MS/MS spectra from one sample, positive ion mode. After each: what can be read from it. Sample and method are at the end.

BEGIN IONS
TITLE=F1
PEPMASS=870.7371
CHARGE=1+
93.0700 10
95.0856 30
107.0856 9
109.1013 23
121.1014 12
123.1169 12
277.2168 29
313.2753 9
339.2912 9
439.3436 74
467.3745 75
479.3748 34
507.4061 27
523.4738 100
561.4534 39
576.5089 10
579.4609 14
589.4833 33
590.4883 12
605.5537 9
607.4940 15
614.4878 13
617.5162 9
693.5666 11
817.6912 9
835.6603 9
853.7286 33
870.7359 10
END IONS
By mass alone: 123.1169 C9H15+, 109.1013 C8H13+, 107.0856 C8H11+, 95.0856 C7H11+, 93.0700 C7H9+. Formula: undetermined. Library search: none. Retention 511 s. CE 35.

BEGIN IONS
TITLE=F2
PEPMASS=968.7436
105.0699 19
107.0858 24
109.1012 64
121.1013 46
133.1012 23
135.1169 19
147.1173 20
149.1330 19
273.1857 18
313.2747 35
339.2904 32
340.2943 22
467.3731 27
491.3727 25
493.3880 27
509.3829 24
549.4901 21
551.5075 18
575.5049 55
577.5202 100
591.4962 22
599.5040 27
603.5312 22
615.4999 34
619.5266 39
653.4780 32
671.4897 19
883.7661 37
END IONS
By mass alone: 149.1330 C11H17+, 147.1173 C11H15+, 133.1012 C10H13+, 109.1012 C8H13+, 107.0858 C8H11+, 105.0699 C8H9+. Formula: undetermined. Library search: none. The spectrum may be mixed. Retention 511 s. CE 35.

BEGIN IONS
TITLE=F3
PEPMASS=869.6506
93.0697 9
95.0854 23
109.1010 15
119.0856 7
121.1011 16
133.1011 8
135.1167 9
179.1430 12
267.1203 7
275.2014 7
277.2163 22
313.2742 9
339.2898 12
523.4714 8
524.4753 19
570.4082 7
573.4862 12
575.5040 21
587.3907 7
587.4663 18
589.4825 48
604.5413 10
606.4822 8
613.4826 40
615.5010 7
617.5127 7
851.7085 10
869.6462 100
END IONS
C51H90NaO9+; most likely C51H90O9 as [M+Na]+. No structure assigned. Likely class: Glycerolipids. Retention 512 s. CE 35.
Fragment ions: 869.6462 precursor | 615.5010 C39H67O5+ | 587.3907 C33H56NaO7+ | 339.2898 C21H39O3+ | 313.2742 C19H37O3+ | 277.2163 C18H29O2+ | 275.2014 C18H27O2+ | 267.1203 C12H20NaO5+ | 179.1430 C12H19O+ | 133.1011 C10H13+ | 119.0856 C9H11+ | 109.1010 C8H13+ | 95.0854 C7H11+ | 93.0697 C7H9+

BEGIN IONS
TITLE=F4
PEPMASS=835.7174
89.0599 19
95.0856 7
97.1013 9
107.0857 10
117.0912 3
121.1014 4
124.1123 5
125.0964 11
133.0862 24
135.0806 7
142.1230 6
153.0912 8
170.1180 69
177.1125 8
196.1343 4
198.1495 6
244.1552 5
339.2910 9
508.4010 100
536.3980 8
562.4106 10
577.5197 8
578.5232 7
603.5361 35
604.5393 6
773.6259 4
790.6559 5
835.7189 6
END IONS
Tentative composition C50H95N2O7+. The spectrum may be mixed. Retention 512 s. CE 35.
Fragment ions: 835.7189 precursor | 790.6559 C48H88NO7+ loss of C2H7N | 603.5361 C39H71O4+ | 577.5197 C37H69O4+ | 508.4010 C30H54NO5+ | 339.2910 C21H39O3+ | 244.1552 C12H22NO4+ | 198.1495 C11H20NO2+ | 196.1343 C11H18NO2+ | 170.1180 C9H16NO2+ | 153.0912 C9H13O2+ | 142.1230 C8H16NO+ | 135.0806 C9H11O+ | 125.0964 C8H13O+ | 124.1123 C8H14N+ | 107.0857 C8H11+ | 97.1013 C7H13+ | 95.0856 C7H11+

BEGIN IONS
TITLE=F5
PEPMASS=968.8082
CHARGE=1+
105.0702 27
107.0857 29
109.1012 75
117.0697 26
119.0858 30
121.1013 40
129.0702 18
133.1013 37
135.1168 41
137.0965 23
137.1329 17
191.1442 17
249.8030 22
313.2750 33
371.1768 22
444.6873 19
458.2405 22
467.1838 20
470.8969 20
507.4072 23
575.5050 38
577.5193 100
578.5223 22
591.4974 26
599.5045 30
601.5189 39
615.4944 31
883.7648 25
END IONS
By mass alone: 137.1329 C10H17+, 137.0965 C9H13O+, 133.1013 C10H13+, 129.0702 C10H9+, 119.0858 C9H11+, 117.0697 C9H9+, 109.1012 C8H13+, 107.0857 C8H11+, 105.0702 C8H9+. Formula: undetermined. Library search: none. Retention 512 s. CE 35.

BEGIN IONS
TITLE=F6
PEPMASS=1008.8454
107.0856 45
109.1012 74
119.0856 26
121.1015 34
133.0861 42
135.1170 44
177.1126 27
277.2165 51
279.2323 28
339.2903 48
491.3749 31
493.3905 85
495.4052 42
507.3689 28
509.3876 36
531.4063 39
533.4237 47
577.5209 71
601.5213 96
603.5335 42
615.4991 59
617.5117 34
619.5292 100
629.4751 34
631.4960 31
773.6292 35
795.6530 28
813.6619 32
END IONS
By mass alone: 133.0861 C6H13O3+, 119.0856 C9H11+, 109.1012 C8H13+, 107.0856 C8H11+. Possible markers: 133.0861 (polyethylene glycol unit). Formula: undetermined. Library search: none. Retention 512 s. CE 35.

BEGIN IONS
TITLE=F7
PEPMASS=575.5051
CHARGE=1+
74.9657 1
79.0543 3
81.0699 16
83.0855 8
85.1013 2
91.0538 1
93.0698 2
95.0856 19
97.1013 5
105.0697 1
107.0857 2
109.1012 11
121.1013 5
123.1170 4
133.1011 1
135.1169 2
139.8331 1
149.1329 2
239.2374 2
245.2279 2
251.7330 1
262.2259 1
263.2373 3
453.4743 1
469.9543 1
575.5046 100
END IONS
Ion formula C37H67O4+; adduct and structure open. Likely class: Glycerolipids. This scan alone may not settle the call. Retention 512 s. CE 35.
Fragment ions: 575.5046 precursor | 263.2373 C18H31O+ | 239.2374 C16H31O+ | 149.1329 C11H17+ | 133.1011 C10H13+ | 123.1170 C9H15+ | 109.1012 C8H13+ | 107.0857 C8H11+ | 105.0697 C8H9+ | 97.1013 C7H13+ | 95.0856 C7H11+ | 93.0698 C7H9+ | 91.0538 C7H7+ | 85.1013 C6H13+ | 83.0855 C6H11+ | 81.0699 C6H9+ | 79.0543 C6H7+

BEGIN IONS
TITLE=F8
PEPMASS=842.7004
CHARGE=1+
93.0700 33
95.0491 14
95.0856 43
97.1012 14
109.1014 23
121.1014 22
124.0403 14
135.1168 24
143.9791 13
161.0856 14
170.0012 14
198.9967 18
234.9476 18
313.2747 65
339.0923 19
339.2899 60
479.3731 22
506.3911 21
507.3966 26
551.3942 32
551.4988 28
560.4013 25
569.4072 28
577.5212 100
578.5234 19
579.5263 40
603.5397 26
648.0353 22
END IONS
Tentative composition C49H97NO7P+. This scan alone may not settle the call. Retention 512 s. CE 35.
Fragment ions: 577.5212 C37H69O4+ | 339.2899 C21H39O3+ | 313.2747 C19H37O3+ | 170.0012 C6H5NO3P+ | 109.1014 C8H13+ | 97.1012 C7H13+ | 95.0856 C7H11+ | 95.0491 C6H7O+ | 93.0700 C7H9+

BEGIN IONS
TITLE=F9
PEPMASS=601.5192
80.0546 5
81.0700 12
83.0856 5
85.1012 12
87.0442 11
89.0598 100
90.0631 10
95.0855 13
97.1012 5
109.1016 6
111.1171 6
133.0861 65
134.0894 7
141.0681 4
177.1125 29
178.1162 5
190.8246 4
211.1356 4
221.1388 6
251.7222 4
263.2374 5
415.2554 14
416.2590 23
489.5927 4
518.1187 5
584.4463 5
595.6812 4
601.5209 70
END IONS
Tentative composition C39H69O4+. This ion alone may not settle the call. The spectrum may be mixed. Retention 513 s. CE 35.
Fragment ions: 601.5209 precursor | 263.2374 C18H31O+ | 111.1171 C8H15+ | 109.1016 C8H13+ | 97.1012 C7H13+ | 95.0855 C7H11+ | 87.0442 C4H7O2+ | 85.1012 C6H13+ | 83.0856 C6H11+ | 81.0700 C6H9+

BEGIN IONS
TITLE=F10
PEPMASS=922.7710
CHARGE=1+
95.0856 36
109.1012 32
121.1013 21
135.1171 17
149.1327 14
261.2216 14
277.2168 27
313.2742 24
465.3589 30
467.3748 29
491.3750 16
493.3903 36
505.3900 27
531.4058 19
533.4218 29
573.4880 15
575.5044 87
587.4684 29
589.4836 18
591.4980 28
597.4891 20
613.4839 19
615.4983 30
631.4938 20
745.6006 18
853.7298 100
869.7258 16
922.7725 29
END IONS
Tentative composition C55H104NO9+. Retention 513 s. CE 35.
Fragment ions: 922.7725 precursor | 869.7258 C55H97O7+ loss of 2 H2O + NH3 | 591.4980 C37H67O5+ | 589.4836 C37H65O5+ | 575.5044 C37H67O4+ | 573.4880 C37H65O4+ | 533.4218 C33H57O5+ | 505.3900 C31H53O5+ | 493.3903 C30H53O5+ | 491.3750 C30H51O5+ | 467.3748 C28H51O5+ | 465.3589 C28H49O5+ | 313.2742 C19H37O3+ | 277.2168 C18H29O2+ | 261.2216 C18H29O+ | 149.1327 C11H17+ | 109.1012 C8H13+ | 95.0856 C7H11+

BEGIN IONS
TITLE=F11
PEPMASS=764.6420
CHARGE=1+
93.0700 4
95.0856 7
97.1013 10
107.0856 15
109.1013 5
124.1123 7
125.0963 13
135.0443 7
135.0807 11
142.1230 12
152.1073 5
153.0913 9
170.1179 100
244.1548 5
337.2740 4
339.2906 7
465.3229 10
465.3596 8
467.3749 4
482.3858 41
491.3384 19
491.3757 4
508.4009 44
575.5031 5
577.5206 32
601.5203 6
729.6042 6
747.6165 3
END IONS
C46H86NO7+; most likely C46H85NO7 as [M+H]+. No structure assigned. Likely class: Glycerolipids. Retention 513 s. CE 35.
Fragment ions: 729.6042 C46H81O6+ loss of H2O + NH3 | 601.5203 C39H69O4+ | 577.5206 C37H69O4+ | 575.5031 C37H67O4+ | 508.4009 C30H54NO5+ | 482.3858 C28H52NO5+ | 467.3749 C28H51O5+ | 465.3596 C28H49O5+ | 465.3229 C27H45O6+ | 339.2906 C21H39O3+ | 244.1548 C12H22NO4+ | 170.1179 C9H16NO2+ | 153.0913 C9H13O2+ | 152.1073 C9H14NO+ | 142.1230 C8H16NO+ | 135.0807 C9H11O+ | 135.0443 C8H7O2+ | 125.0963 C8H13O+ | 124.1123 C8H14N+ | 109.1013 C8H13+ | 107.0856 C8H11+ | 97.1013 C7H13+ | 95.0856 C7H11+ | 93.0700 C7H9+
Possible structures for C46H85NO7 [M+H]+ (probability): CCCCCCCCC=CCCCCCCCC(=O)OC(COC(=O)CCCCCCCCCCCCCCC)COC(=O)CCCCCCCC(N)=O (in silico): 0.08 | CCCCCCCCC=CCCCCCCCC(=O)OCC(COC(=O)CCCCCCCCCCCCCCC)OC(=O)CCCCCCCC(N)=O (in silico): 0.05 | CCCCCCCCC=CCCCCCCCC(=O)OCC(COC(=O)CCCCCCCC(N)=O)OC(=O)CCCCCCCCCCCCCCC (in silico): 0.03 | none of these: 0.84

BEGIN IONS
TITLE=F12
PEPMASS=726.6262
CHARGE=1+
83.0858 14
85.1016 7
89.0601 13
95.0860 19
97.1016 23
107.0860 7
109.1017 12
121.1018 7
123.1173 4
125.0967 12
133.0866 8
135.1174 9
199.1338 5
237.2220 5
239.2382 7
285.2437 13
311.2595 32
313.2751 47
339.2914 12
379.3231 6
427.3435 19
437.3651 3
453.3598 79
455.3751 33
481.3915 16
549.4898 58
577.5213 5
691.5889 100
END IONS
Tentative composition C43H84NO7+. Retention 513 s. CE 35.
Fragment ions: 691.5889 C43H79O6+ loss of H2O + NH3 | 577.5213 C37H69O4+ | 549.4898 C35H65O4+ | 455.3751 C27H51O5+ | 453.3598 C27H49O5+ | 427.3435 C25H47O5+ | 339.2914 C24H37N+• | 313.2751 C19H37O3+ | 311.2595 C19H35O3+ | 285.2437 C17H33O3+ | 239.2382 C16H31O+ | 237.2220 C16H29O+ | 199.1338 C11H19O3+ | 125.0967 C8H13O+ | 123.1173 C9H15+ | 109.1017 C8H13+ | 107.0860 C8H11+ | 97.1016 C7H13+ | 95.0860 C7H11+ | 85.1016 C6H13+ | 83.0858 C6H11+

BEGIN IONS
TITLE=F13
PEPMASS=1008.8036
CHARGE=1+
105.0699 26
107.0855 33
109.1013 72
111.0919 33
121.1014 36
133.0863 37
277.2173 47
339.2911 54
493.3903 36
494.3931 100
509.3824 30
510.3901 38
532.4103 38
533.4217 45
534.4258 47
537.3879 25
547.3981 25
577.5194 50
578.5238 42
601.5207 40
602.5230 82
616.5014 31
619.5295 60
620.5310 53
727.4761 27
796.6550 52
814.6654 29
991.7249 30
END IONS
By mass alone: 133.0863 C6H13O3+, 111.0919 C6H11N2+, 109.1013 C8H13+, 107.0855 C8H11+, 105.0699 C8H9+. Possible markers: 133.0863 (polyethylene glycol unit). Formula: undetermined. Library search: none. The spectrum may be mixed. Retention 513 s. CE 35.

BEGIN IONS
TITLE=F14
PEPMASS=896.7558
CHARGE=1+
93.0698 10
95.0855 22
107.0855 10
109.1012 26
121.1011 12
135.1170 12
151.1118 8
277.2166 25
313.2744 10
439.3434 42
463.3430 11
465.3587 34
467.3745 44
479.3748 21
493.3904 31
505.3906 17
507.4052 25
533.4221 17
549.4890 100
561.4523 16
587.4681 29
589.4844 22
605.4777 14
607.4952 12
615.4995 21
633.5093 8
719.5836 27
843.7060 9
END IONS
By mass alone: 151.1118 C10H15O+, 109.1012 C8H13+, 107.0855 C8H11+, 95.0855 C7H11+, 93.0698 C7H9+. Formula: undetermined. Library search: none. Retention 514 s. CE 35.

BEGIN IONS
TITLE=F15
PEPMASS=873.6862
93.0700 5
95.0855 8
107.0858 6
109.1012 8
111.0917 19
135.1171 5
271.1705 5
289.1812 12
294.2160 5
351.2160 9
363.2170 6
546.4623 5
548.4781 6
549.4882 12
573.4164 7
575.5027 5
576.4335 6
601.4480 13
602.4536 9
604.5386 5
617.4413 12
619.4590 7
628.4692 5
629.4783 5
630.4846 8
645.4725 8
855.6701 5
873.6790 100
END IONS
By mass alone: 111.0917 C6H11N2+, 109.1012 C8H13+, 107.0858 C8H11+, 95.0855 C7H11+, 93.0700 C7H9+. Formula: undetermined. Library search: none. Retention 514 s. CE 35.

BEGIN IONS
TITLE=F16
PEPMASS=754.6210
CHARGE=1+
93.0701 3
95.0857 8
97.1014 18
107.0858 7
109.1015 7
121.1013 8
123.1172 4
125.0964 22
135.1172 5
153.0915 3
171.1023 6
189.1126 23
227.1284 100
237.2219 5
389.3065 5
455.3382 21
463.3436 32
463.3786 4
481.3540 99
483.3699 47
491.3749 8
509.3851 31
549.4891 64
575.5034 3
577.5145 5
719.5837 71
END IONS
Tentative composition C44H84NO8+. Retention 514 s. CE 35.
Fragment ions: 719.5837 C44H79O7+ loss of H2O + NH3 | 549.4891 C35H65O4+ | 509.3851 C30H53O6+ | 483.3699 C28H51O6+ | 481.3540 C28H49O6+ | 455.3382 C26H47O6+ | 389.3065 C25H41O3+ | 237.2219 C16H29O+ | 227.1284 C12H19O4+ | 189.1126 C9H17O4+ | 171.1023 C9H15O3+ | 125.0964 C8H13O+ | 109.1015 C8H13+ | 107.0858 C8H11+ | 97.1014 C7H13+ | 95.0857 C7H11+

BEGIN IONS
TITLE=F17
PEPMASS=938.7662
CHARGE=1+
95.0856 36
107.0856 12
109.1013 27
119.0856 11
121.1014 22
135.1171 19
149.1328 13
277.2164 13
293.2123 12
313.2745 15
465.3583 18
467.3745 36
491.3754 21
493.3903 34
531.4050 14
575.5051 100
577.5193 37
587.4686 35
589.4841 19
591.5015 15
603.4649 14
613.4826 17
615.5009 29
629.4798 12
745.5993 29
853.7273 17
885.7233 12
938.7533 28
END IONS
By mass alone: 149.1328 C11H17+, 119.0856 C9H11+, 109.1013 C8H13+, 107.0856 C8H11+, 95.0856 C7H11+. Formula: undetermined. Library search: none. Retention 514 s. CE 35.

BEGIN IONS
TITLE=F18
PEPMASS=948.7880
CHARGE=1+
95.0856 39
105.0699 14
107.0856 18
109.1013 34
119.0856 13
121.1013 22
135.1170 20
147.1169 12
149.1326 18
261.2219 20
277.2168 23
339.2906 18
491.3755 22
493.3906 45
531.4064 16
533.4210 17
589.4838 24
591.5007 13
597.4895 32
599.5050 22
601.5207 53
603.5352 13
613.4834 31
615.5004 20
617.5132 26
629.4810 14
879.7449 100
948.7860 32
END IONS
Tentative composition C57H106NO9+. Retention 515 s. CE 35.
Fragment ions: 948.7860 precursor | 617.5132 C39H69O5+ | 615.5004 C39H67O5+ | 603.5352 C39H71O4+ | 601.5207 C39H69O4+ | 599.5050 C39H67O4+ | 591.5007 C37H67O5+ | 589.4838 C37H65O5+ | 533.4210 C33H57O5+ | 531.4064 C33H55O5+ | 493.3906 C30H53O5+ | 339.2906 C21H39O3+ | 277.2168 C18H29O2+ | 261.2219 C18H29O+ | 149.1326 C11H17+ | 147.1169 C11H15+ | 119.0856 C9H11+ | 109.1013 C8H13+ | 107.0856 C8H11+ | 105.0699 C8H9+ | 95.0856 C7H11+

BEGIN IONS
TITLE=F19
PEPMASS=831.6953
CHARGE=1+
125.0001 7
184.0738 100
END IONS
C47H96N2O7P+; most likely C47H95N2O7P as [M+H]+. No structure assigned. This scan alone may not settle the call. Retention 515 s. CE 35.
Fragment ions: 184.0738 C5H15NO4P+ | 125.0001 C2H6O4P+

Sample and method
Sample origin: Homo sapiens
Instrument: Obitrap ID-X Tribrid
Time: 2-10 days (fresh, pre-placement)
Decomposition stage: Fresh
Material: tibial bone
Method: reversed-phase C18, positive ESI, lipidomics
Clinical group: deceased body donor
Study: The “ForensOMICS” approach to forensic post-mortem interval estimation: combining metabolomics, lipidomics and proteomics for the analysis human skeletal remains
